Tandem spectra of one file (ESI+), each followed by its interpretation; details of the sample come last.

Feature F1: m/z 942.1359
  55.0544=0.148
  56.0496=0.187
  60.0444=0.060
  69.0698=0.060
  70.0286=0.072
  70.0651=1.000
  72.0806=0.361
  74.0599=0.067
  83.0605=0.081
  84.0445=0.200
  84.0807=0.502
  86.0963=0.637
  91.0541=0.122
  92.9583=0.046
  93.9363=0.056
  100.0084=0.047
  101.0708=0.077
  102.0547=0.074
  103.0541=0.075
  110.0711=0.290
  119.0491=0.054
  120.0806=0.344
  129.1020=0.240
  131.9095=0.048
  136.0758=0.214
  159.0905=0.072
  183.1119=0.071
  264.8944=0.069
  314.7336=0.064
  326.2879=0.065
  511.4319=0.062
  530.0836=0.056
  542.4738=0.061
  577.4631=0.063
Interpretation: By mass alone: 110.0711 C5H8N3+, 103.0541 C8H7+, 102.0547 C4H8NO2+, 101.0708 C4H9N2O+, 91.0541 C7H7+, 86.0963 C5H12N+, 84.0807 C5H10N+, 84.0445 C4H6NO+, 83.0605 C4H7N2+, 74.0599 C3H8NO+, 72.0806 C4H10N+, 70.0651 C4H8N+, 70.0286 C3H4NO+, 69.0698 C5H9+, 60.0444 C2H6NO+, 56.0496 C3H6N+, 55.0544 C4H7+. Formula: undetermined. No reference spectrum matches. Retention 6.2 min.

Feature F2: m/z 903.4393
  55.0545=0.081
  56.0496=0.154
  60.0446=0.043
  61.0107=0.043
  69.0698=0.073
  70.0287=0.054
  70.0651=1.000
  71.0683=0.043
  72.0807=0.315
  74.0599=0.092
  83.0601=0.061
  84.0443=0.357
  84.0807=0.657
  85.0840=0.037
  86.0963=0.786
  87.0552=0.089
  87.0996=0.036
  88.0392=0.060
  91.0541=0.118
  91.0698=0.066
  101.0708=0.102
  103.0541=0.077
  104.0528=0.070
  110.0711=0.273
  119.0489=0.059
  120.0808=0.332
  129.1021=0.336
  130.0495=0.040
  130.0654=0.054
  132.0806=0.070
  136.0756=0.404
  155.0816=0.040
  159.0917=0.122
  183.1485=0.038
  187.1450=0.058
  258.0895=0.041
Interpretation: By mass alone: 159.0917 C10H11N2+, 132.0806 C9H10N+, 130.0654 C9H8N+, 110.0711 C5H8N3+, 103.0541 C8H7+, 101.0708 C4H9N2O+, 91.0541 C7H7+, 88.0392 C3H6NO2+, 87.0552 C3H7N2O+, 86.0963 C5H12N+, 84.0807 C5H10N+, 84.0443 C4H6NO+, 83.0601 C4H7N2+, 74.0599 C3H8NO+, 72.0807 C4H10N+, 70.0651 C4H8N+, 70.0287 C3H4NO+, 69.0698 C5H9+, 56.0496 C3H6N+, 55.0545 C4H7+. Formula: undetermined. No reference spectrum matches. Retention 6.1 min.

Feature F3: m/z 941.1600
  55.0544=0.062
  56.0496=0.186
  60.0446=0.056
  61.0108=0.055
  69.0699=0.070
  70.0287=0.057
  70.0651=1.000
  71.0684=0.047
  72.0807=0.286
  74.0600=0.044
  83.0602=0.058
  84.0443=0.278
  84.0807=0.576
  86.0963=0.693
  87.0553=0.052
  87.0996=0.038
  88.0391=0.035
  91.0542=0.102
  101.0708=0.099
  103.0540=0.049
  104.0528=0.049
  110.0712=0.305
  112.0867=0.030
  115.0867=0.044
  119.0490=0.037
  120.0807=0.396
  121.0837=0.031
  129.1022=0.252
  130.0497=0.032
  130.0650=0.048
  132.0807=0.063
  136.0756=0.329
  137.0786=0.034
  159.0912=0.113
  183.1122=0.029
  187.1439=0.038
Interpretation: By mass alone: 159.0912 C10H11N2+, 132.0807 C9H10N+, 110.0712 C5H8N3+, 101.0708 C4H9N2O+, 91.0542 C7H7+, 87.0553 C3H7N2O+, 86.0963 C5H12N+, 84.0807 C5H10N+, 84.0443 C4H6NO+, 83.0602 C4H7N2+, 72.0807 C4H10N+, 70.0651 C4H8N+, 70.0287 C3H4NO+, 69.0699 C5H9+, 60.0446 C2H6NO+, 56.0496 C3H6N+, 55.0544 C4H7+. Formula: undetermined. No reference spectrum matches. Retention 5.7 min.

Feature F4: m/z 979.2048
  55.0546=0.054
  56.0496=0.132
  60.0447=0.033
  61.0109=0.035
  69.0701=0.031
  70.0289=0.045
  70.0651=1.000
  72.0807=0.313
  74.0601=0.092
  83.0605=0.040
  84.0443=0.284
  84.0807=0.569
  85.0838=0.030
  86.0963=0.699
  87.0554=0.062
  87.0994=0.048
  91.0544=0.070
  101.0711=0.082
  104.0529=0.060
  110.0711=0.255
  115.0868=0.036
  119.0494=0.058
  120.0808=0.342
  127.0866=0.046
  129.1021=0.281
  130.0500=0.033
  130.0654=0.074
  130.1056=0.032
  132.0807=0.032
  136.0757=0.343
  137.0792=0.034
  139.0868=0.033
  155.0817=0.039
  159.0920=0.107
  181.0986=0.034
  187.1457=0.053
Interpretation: By mass alone: 159.0920 C10H11N2+, 130.0654 C9H8N+, 110.0711 C5H8N3+, 101.0711 C4H9N2O+, 91.0544 C7H7+, 87.0554 C3H7N2O+, 86.0963 C5H12N+, 84.0807 C5H10N+, 84.0443 C4H6NO+, 74.0601 C3H8NO+, 72.0807 C4H10N+, 70.0651 C4H8N+, 56.0496 C3H6N+, 55.0546 C4H7+. Formula: undetermined. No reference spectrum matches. Retention 6.1 min.

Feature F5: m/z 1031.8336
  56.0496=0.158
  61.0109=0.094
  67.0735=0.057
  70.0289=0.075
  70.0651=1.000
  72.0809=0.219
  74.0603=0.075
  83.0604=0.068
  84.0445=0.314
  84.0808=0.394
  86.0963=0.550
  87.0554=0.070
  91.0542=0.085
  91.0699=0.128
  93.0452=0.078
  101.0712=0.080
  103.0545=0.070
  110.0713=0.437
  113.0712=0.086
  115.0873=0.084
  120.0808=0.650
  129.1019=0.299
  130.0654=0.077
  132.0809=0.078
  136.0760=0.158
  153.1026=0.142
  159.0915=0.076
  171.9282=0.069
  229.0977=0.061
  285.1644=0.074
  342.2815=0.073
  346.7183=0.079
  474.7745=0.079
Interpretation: By mass alone: 159.0915 C10H11N2+, 153.1026 C8H13N2O+, 132.0809 C9H10N+, 130.0654 C9H8N+, 113.0712 C5H9N2O+, 110.0713 C5H8N3+, 103.0545 C8H7+, 101.0712 C4H9N2O+, 93.0452 C5H5N2+, 91.0542 C7H7+, 87.0554 C3H7N2O+, 86.0963 C5H12N+, 84.0808 C5H10N+, 84.0445 C4H6NO+, 83.0604 C4H7N2+, 74.0603 C3H8NO+, 72.0809 C4H10N+, 70.0651 C4H8N+, 70.0289 C3H4NO+, 56.0496 C3H6N+. Formula: undetermined. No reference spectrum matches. Retention 5.9 min.

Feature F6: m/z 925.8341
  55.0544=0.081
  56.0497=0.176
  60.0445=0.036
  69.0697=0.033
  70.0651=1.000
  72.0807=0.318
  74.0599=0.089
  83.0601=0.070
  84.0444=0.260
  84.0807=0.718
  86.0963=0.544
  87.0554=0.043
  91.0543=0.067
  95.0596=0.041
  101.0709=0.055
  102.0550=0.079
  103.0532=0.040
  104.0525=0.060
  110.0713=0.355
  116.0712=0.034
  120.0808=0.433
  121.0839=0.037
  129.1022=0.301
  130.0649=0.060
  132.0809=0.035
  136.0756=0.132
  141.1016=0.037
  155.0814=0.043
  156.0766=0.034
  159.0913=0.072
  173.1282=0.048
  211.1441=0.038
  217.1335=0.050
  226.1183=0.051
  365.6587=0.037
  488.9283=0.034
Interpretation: By mass alone: 159.0913 C10H11N2+, 130.0649 C9H8N+, 110.0713 C5H8N3+, 102.0550 C4H8NO2+, 101.0709 C4H9N2O+, 91.0543 C7H7+, 86.0963 C5H12N+, 84.0807 C5H10N+, 84.0444 C4H6NO+, 83.0601 C4H7N2+, 74.0599 C3H8NO+, 72.0807 C4H10N+, 70.0651 C4H8N+, 56.0497 C3H6N+, 55.0544 C4H7+. Formula: undetermined. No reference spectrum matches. Retention 6.1 min.

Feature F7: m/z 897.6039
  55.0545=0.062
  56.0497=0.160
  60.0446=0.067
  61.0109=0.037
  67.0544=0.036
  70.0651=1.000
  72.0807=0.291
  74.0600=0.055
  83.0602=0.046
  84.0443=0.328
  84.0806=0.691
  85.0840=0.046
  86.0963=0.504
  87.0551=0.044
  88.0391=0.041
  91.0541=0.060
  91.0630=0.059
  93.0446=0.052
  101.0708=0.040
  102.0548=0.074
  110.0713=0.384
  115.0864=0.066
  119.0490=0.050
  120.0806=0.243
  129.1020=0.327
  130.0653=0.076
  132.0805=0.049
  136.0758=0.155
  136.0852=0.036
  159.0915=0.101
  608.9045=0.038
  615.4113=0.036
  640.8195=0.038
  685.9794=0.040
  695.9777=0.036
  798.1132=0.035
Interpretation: By mass alone: 159.0915 C10H11N2+, 130.0653 C9H8N+, 115.0864 C5H11N2O+, 110.0713 C5H8N3+, 102.0548 C4H8NO2+, 93.0446 C5H5N2+, 91.0541 C7H7+, 86.0963 C5H12N+, 84.0806 C5H10N+, 84.0443 C4H6NO+, 74.0600 C3H8NO+, 72.0807 C4H10N+, 70.0651 C4H8N+, 60.0446 C2H6NO+, 56.0497 C3H6N+, 55.0545 C4H7+. Formula: undetermined. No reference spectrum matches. Retention 5.8 min.

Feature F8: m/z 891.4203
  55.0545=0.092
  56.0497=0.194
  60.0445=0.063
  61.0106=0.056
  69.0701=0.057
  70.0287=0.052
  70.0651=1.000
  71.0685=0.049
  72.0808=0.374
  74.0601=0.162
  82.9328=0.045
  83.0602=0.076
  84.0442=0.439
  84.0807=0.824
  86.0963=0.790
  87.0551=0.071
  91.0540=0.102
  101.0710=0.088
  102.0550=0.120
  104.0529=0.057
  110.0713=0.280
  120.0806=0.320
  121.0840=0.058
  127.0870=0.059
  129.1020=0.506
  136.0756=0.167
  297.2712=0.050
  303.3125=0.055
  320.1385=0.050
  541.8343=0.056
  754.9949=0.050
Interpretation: By mass alone: 127.0870 C6H11N2O+, 110.0713 C5H8N3+, 102.0550 C4H8NO2+, 101.0710 C4H9N2O+, 91.0540 C7H7+, 87.0551 C3H7N2O+, 86.0963 C5H12N+, 84.0807 C5H10N+, 84.0442 C4H6NO+, 83.0602 C4H7N2+, 74.0601 C3H8NO+, 72.0808 C4H10N+, 70.0651 C4H8N+, 70.0287 C3H4NO+, 69.0701 C5H9+, 60.0445 C2H6NO+, 56.0497 C3H6N+, 55.0545 C4H7+. Formula: undetermined. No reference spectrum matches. Retention 5.7 min.

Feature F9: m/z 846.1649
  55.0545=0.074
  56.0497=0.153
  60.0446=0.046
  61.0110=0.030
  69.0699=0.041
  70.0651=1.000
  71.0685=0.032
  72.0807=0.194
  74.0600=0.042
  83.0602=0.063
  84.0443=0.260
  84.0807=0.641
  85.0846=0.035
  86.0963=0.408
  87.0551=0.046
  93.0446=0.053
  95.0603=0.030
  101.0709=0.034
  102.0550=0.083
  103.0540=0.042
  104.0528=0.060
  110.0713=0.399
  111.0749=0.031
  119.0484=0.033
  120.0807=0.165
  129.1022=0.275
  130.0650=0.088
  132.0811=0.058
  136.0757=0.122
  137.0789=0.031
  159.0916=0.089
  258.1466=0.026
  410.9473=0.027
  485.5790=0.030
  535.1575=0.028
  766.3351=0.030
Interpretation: By mass alone: 159.0916 C10H11N2+, 132.0811 C9H10N+, 130.0650 C9H8N+, 110.0713 C5H8N3+, 102.0550 C4H8NO2+, 93.0446 C5H5N2+, 86.0963 C5H12N+, 84.0807 C5H10N+, 84.0443 C4H6NO+, 83.0602 C4H7N2+, 72.0807 C4H10N+, 70.0651 C4H8N+, 56.0497 C3H6N+, 55.0545 C4H7+. Formula: undetermined. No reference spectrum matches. Retention 5.9 min.

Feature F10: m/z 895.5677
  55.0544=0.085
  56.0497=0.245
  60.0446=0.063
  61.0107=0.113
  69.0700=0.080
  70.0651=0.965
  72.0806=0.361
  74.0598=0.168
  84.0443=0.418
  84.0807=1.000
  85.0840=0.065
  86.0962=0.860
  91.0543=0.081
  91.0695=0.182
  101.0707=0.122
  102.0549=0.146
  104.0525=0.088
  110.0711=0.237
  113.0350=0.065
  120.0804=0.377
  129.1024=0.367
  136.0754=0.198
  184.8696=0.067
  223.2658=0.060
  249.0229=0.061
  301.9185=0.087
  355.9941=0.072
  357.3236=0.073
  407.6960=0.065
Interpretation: By mass alone: 113.0350 C4H5N2O2+, 110.0711 C5H8N3+, 102.0549 C4H8NO2+, 101.0707 C4H9N2O+, 91.0543 C7H7+, 86.0962 C5H12N+, 84.0807 C5H10N+, 84.0443 C4H6NO+, 74.0598 C3H8NO+, 72.0806 C4H10N+, 70.0651 C4H8N+, 69.0700 C5H9+, 60.0446 C2H6NO+, 56.0497 C3H6N+, 55.0544 C4H7+. Formula: undetermined. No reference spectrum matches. Retention 5.9 min.

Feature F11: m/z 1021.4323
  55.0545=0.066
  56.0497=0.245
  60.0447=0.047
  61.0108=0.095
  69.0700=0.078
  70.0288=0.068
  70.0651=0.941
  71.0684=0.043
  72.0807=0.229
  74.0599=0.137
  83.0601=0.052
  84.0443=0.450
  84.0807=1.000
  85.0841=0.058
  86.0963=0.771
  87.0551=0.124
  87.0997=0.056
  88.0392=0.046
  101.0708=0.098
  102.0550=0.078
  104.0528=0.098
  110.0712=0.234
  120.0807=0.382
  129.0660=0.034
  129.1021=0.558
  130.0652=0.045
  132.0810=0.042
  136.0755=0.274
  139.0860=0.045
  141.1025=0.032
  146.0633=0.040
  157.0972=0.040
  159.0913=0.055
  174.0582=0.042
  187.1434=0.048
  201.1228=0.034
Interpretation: By mass alone: 159.0913 C10H11N2+, 110.0712 C5H8N3+, 102.0550 C4H8NO2+, 101.0708 C4H9N2O+, 87.0551 C3H7N2O+, 86.0963 C5H12N+, 84.0807 C5H10N+, 84.0443 C4H6NO+, 83.0601 C4H7N2+, 74.0599 C3H8NO+, 72.0807 C4H10N+, 70.0651 C4H8N+, 70.0288 C3H4NO+, 69.0700 C5H9+, 56.0497 C3H6N+, 55.0545 C4H7+. Formula: undetermined. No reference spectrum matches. Retention 6.2 min.

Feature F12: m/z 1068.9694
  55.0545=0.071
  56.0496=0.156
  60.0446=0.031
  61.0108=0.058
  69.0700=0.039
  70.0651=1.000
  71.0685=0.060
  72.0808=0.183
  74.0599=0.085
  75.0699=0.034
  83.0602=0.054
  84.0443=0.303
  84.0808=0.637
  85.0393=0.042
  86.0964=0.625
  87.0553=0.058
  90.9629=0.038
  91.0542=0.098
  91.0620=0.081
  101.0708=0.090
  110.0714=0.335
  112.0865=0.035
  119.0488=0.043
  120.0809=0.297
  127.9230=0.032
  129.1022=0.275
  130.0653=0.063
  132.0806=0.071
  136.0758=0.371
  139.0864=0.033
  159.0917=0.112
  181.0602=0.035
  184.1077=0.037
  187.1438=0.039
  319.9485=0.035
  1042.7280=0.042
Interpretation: By mass alone: 159.0917 C10H11N2+, 132.0806 C9H10N+, 130.0653 C9H8N+, 110.0714 C5H8N3+, 101.0708 C4H9N2O+, 91.0542 C7H7+, 87.0553 C3H7N2O+, 86.0964 C5H12N+, 84.0808 C5H10N+, 84.0443 C4H6NO+, 83.0602 C4H7N2+, 74.0599 C3H8NO+, 72.0808 C4H10N+, 70.0651 C4H8N+, 56.0496 C3H6N+, 55.0545 C4H7+. Formula: undetermined. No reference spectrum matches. Retention 6.0 min.

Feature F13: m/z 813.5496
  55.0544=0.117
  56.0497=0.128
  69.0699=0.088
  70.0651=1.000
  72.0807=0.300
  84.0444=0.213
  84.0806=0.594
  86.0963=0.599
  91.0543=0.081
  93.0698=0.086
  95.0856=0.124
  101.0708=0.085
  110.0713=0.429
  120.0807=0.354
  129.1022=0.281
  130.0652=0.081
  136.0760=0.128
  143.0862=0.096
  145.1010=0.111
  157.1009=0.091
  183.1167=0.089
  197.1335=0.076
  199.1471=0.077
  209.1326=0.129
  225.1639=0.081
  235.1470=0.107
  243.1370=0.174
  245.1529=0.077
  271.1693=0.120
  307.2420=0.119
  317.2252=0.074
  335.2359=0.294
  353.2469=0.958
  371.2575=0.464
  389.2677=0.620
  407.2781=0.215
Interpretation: By mass alone: 157.1009 C12H13+, 145.1010 C11H13+, 130.0652 C9H8N+, 110.0713 C5H8N3+, 101.0708 C4H9N2O+, 95.0856 C7H11+, 93.0698 C7H9+, 91.0543 C7H7+, 86.0963 C5H12N+, 84.0806 C5H10N+, 84.0444 C4H6NO+, 72.0807 C4H10N+, 70.0651 C4H8N+, 69.0699 C5H9+, 56.0497 C3H6N+, 55.0544 C4H7+. Formula: undetermined. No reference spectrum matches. Retention 5.8 min.

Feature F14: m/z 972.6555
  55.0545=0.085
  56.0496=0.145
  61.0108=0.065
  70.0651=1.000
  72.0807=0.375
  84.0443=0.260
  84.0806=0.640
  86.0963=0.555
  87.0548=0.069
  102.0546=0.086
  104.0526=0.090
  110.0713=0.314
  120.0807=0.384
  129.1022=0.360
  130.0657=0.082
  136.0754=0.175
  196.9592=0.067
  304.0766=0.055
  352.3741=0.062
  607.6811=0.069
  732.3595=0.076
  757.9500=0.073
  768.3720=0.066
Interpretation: By mass alone: 110.0713 C5H8N3+, 102.0546 C4H8NO2+, 87.0548 C3H7N2O+, 86.0963 C5H12N+, 84.0806 C5H10N+, 84.0443 C4H6NO+, 72.0807 C4H10N+, 70.0651 C4H8N+, 56.0496 C3H6N+, 55.0545 C4H7+. Formula: undetermined. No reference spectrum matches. Retention 5.8 min.

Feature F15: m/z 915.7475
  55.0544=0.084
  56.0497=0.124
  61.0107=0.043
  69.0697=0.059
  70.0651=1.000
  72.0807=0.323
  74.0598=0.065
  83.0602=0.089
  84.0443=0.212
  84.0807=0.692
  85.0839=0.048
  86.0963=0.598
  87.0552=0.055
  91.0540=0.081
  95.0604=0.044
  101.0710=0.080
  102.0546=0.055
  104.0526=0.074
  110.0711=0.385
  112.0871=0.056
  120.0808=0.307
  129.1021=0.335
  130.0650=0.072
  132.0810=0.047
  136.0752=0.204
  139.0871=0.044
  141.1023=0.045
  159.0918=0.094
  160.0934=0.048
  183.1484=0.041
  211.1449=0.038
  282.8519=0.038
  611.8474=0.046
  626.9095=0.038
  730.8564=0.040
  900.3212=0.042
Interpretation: By mass alone: 159.0918 C10H11N2+, 130.0650 C9H8N+, 112.0871 C5H10N3+, 110.0711 C5H8N3+, 102.0546 C4H8NO2+, 101.0710 C4H9N2O+, 91.0540 C7H7+, 87.0552 C3H7N2O+, 86.0963 C5H12N+, 84.0807 C5H10N+, 84.0443 C4H6NO+, 83.0602 C4H7N2+, 74.0598 C3H8NO+, 72.0807 C4H10N+, 70.0651 C4H8N+, 69.0697 C5H9+, 56.0497 C3H6N+, 55.0544 C4H7+. Formula: undetermined. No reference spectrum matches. Retention 5.8 min.

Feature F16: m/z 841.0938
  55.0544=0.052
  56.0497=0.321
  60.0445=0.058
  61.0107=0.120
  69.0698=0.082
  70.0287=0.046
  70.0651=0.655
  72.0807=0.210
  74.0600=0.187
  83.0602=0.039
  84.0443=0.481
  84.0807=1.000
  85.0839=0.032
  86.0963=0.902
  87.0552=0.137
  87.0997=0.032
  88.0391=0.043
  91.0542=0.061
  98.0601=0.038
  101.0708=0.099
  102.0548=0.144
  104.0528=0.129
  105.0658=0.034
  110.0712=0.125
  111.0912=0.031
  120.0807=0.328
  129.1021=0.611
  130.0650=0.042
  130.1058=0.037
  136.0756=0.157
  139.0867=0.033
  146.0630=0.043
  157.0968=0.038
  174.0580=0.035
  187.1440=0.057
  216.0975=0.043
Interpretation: By mass alone: 110.0712 C5H8N3+, 102.0548 C4H8NO2+, 101.0708 C4H9N2O+, 91.0542 C7H7+, 87.0552 C3H7N2O+, 86.0963 C5H12N+, 84.0807 C5H10N+, 84.0443 C4H6NO+, 74.0600 C3H8NO+, 72.0807 C4H10N+, 70.0651 C4H8N+, 69.0698 C5H9+, 60.0445 C2H6NO+, 56.0497 C3H6N+, 55.0544 C4H7+. Formula: undetermined. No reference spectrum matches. Retention 6.0 min.

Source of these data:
Source: Mus musculus
Acquired on: Q Exactive
Extract: 70% methanol
Material: liver
Dataset: BAAT knockout mouse metabolome
Tags: Mouse, bile acid, BAAT
